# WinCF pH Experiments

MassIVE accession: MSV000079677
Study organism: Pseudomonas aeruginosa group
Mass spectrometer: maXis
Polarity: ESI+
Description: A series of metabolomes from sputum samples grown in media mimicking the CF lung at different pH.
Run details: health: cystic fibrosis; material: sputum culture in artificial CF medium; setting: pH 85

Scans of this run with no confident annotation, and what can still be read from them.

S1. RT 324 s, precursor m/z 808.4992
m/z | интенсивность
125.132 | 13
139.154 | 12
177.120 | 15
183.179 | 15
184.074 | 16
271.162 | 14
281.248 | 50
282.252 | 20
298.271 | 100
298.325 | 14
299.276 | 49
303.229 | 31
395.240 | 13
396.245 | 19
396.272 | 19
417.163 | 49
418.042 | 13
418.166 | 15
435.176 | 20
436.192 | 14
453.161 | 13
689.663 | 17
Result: Fragments with one fitting formula: 125.132 C9H17+.

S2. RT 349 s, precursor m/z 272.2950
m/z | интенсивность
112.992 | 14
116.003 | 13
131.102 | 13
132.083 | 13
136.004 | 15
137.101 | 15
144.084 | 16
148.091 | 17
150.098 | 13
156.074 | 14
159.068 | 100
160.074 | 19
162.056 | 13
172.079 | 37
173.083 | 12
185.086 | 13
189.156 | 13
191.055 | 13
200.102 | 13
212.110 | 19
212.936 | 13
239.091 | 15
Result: Best ion formula, uncertain: C17H38NO+. Much of the strong signal is not assigned to this ion.

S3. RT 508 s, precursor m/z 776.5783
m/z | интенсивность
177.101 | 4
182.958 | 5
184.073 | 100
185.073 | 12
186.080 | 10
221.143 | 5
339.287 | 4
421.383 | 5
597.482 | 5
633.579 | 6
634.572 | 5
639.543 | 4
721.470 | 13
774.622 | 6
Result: Probably PC 34:1;O, C42H82NO9P, as [M+H]+. Estimated probability 0.74.
Annotated peaks: 184.073: C5H15NO4P+; 421.383: C31H49+; 633.579: C41H77O4+
